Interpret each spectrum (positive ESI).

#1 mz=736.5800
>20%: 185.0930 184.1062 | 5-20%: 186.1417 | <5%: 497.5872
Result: Best ion formula, uncertain: C40H83NO8P+. A better scan would help confirm this. Much of the strong signal is not assigned to this ion. RT 3358 s.

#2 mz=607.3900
>20%: 495.2657 [C30H40O4P+ loss of C8H16] 439.2036 [C26H32O4P+ loss of C12H24] | 5-20%: 551.3286 [C34H48O4P+ loss of C4H8] | <5%: 607.3920 [C38H56O4P+ precursor] 383.1404 111.1169 109.1012 97.1013 95.0856
Result: Likely formula C38H55O4P ([M+H]+, ion C38H56O4P+). Likely class: Organic phosphoric acids and derivatives. Estimated probability 0.88. RT 3362 s.
Ranked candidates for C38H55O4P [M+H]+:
0.16 CC(C)(C)c1ccc(OP(=O)(Oc2ccc(C(C)(C)C)cc2C(C)(C)C)Oc2ccc(C(C)(C)C)cc2C(C)(C)C)cc1 (in silico)
0.04 (2-tert-butylphenyl) bis(2,4-ditert-butylphenyl) phosphate, CC(C)(C)c1ccc(OP(=O)(Oc2ccccc2C(C)(C)C)Oc2ccc(C(C)(C)C)cc2C(C)(C)C)c(C(C)(C)C)c1
0.80 other

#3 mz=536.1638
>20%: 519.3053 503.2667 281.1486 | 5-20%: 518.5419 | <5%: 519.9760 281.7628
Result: Reads as siloxane background ion. A better scan would help confirm this. Estimated probability 0.93. RT 3368 s.

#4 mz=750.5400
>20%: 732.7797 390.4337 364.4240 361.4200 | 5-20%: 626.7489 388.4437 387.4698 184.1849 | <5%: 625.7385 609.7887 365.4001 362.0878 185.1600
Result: The ion is C43H77NO7P+. A better scan would help confirm this. Much of the strong signal is not assigned to this ion. RT 3384 s.

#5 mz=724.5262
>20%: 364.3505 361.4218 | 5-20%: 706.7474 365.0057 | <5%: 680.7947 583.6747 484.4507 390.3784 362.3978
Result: The ion is C41H75NO7P+. A better scan would help confirm this. Much of the strong signal is not assigned to this ion. RT 3395 s.

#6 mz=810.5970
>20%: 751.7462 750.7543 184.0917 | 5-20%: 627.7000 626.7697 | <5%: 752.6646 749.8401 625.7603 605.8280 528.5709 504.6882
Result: Best ion formula, uncertain: C46H85NO8P+. Much of the strong signal is not assigned to this ion. RT 3398 s.

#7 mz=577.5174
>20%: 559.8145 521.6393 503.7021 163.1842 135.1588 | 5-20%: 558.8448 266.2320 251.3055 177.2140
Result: The ion is C37H69O4+. A better scan would help confirm this. RT 3399 s.

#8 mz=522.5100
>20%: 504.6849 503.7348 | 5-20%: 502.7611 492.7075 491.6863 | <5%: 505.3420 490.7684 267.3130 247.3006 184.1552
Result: Reads as inorganic or metal-containing ion. A better scan would help confirm this. Estimated probability 0.76. RT 3399 s.

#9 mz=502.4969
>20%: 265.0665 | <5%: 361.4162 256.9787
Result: Best ion formula, uncertain: C34H64NO+. RT 3401 s.

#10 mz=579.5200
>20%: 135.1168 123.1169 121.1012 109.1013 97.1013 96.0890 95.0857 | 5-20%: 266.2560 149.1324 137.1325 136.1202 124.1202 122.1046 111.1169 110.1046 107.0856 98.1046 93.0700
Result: By mass alone: 149.1324 C11H17+, 137.1325 C10H17+, 135.1168 C10H15+, 123.1169 C9H15+, 121.1012 C9H13+, 111.1169 C8H15+, 109.1013 C8H13+, 107.0856 C8H11+, 97.1013 C7H13+, 95.0857 C7H11+, 93.0700 C7H9+. No formula scored well. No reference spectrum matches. RT 3411 s.

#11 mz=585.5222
>20%: 135.1168 [C10H15+] 133.1013 [C10H13+] 123.1169 [C9H15+] 121.1010 [C9H13+] 109.1013 [C8H13+] 107.0857 [C8H11+] 97.1013 [C7H13+] 97.0649 [C6H9O+] 95.0856 [C7H11+] 93.0700 [C7H9+] 91.0542 [C7H7+] | 5-20%: 585.5172 305.2851 [C21H37O+] 149.1323 [C11H17+] 147.1167 [C11H15+] 137.1324 [C10H17+] 119.0854 [C9H11+] 105.0700 [C8H9+]
Result: Best ion formula, uncertain: C39H69O3+. Another ion of the same compound would help confirm this. Estimated probability 0.70. RT 3415 s.

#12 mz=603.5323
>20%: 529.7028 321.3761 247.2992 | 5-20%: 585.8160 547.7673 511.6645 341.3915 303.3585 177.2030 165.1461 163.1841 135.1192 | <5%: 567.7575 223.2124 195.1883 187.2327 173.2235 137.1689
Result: Best ion formula, uncertain: C39H71O4+. RT 3417 s.

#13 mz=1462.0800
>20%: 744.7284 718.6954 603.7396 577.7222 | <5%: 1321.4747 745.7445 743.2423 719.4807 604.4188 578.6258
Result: Best ion formula, uncertain: C78H156N2NaO16P2+. Another ion of the same compound would help confirm this. Much of the strong signal is not assigned to this ion. RT 3420 s.

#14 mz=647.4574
>20%: 591.3964 [C38H56O3P+ loss of C4H8] 535.3337 [C34H48O3P+ loss of C8H16] | 5-20%: 647.4590 [C42H64O3P+ precursor] | <5%: 479.2710 [C30H40O3P+ loss of C12H24]
Result: [M+H]+ of C42H63O3P, probably Irgafos 168, CC(C)(C)c1ccc(OP(Oc2ccc(C(C)(C)C)cc2C(C)(C)C)Oc2ccc(C(C)(C)C)cc2C(C)(C)C)c(C(C)(C)C)c1. Estimated probability 0.83. RT 3422 s.
Ranked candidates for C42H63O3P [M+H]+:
0.83 Irgafos 168, CC(C)(C)c1ccc(OP(Oc2ccc(C(C)(C)C)cc2C(C)(C)C)Oc2ccc(C(C)(C)C)cc2C(C)(C)C)c(C(C)(C)C)c1
0.17 other

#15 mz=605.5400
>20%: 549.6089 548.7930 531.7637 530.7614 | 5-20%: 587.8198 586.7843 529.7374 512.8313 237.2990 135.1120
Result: Best ion formula, uncertain: C39H71O4+. What was isolated is the M+2 isotope of that ion. RT 3424 s.

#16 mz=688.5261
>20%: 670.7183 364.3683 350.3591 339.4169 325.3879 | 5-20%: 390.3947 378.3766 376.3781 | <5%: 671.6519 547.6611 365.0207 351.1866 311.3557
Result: [M+H-H2O]+ of C38H76NO8P; a weak lead is PE-NMe(16:0/16:0), CCCCCCCCCCCCCCCC(=O)OCC(COP(=O)(O)OCCNC)OC(=O)CCCCCCCCCCCCCCC or something close to it. Much of the strong signal is not assigned to this ion. RT 3426 s.

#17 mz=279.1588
>20%: 205.1230 [C13H17O2+ loss of C3H6O2] | 5-20%: 149.1396
Result: Likely formula C16H22O4 ([M+H]+, ion C16H23O4+). Estimated probability 0.81. RT 3427 s.

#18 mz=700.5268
>20%: 390.4386 364.3964 [C25H50N+] 337.3826 [C24H49+] | 5-20%: 682.7594 365.1084 | <5%: 559.7169 392.4264 362.4098 311.3872
Result: A weak lead: PE 34:1, C39H76NO8P, [M+H-H2O]+. Estimated probability 0.66. RT 3444 s.

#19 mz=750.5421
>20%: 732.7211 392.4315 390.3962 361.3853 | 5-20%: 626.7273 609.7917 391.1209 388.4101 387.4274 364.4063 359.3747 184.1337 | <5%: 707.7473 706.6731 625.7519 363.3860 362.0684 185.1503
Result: Best ion formula, uncertain: C43H77NO7P+. A better scan would help confirm this. Much of the strong signal is not assigned to this ion. RT 3445 s.

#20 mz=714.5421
>20%: 696.7531 390.4096 [C27H52N+] 376.4272 | 5-20%: 391.1692 378.4181 | <5%: 573.6779 539.6502 404.4491 379.0807 377.0545 365.4036 326.0902
Result: Likely formula C40H76NO7P ([M+H]+, ion C40H77NO7P+). Likely class: Glycerophospholipids. A better scan would help confirm this. Estimated probability 0.93. RT 3447 s.

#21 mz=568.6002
>20%: 568.6026 [C37H78NO2+ precursor] | 5-20%: 550.5942 [C37H76NO+ loss of H2O] 312.3265 [C20H42NO+] 296.3314 [C20H42N+] | <5%: 549.5805 532.5838 [C37H74N+ loss of 2 H2O] 311.3142 310.3113 [C20H40NO+] 300.3263 [C19H42NO+] 298.3108 [C19H40NO+] 297.3350 284.2950 [C18H38NO+] 282.3155 [C19H40N+] 280.2993 [C19H38N+] 266.2845 [C18H36N+]
Result: Likely formula C37H77NO2 ([M+H]+, ion C37H78NO2+). Estimated probability 0.86. RT 3460 s.
Ranked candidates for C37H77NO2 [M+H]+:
0.41 1-[2-hydroxyoctadecyl(methyl)amino]octadecan-2-ol, CCCCCCCCCCCCCCCCC(O)CN(C)CC(O)CCCCCCCCCCCCCCCC
0.06 CCCCCCCCCCCCCCCCCC[N+](C)([O-])CC(O)CCCCCCCCCCCCCCCC (in silico)
0.53 other

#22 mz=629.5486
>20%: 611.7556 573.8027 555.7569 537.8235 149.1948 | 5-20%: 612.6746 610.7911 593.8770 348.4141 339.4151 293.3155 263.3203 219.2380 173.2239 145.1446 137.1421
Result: The ion is C41H73O4+. A better scan would help confirm this. RT 3465 s.

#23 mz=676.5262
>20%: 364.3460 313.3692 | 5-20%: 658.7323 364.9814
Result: Best ion formula, uncertain: C37H75NO7P+. A better scan would help confirm this. Much of the strong signal is not assigned to this ion. RT 3479 s.

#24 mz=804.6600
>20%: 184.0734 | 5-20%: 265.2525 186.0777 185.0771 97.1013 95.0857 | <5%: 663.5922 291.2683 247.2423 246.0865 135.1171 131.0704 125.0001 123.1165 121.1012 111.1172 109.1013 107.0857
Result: By mass alone: 97.1013 C7H13+, 95.0857 C7H11+. No formula scored well. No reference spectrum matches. RT 3482 s.

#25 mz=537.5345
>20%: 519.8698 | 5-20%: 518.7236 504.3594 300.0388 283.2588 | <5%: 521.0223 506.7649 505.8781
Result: The ion is C34H69N2O2+. A better scan would help confirm this. Much of the strong signal is not assigned to this ion. RT 3485 s.

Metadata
Organism: Homo sapiens
Instrument: LTQ Orbitrap Velos
Study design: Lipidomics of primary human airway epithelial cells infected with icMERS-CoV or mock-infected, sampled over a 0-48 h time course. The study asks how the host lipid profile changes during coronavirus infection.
Time: 36 h
Treatment: icMERS-CoV infection
Method: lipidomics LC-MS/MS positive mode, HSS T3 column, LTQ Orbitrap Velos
Material: primary human airway epithelial cells
Data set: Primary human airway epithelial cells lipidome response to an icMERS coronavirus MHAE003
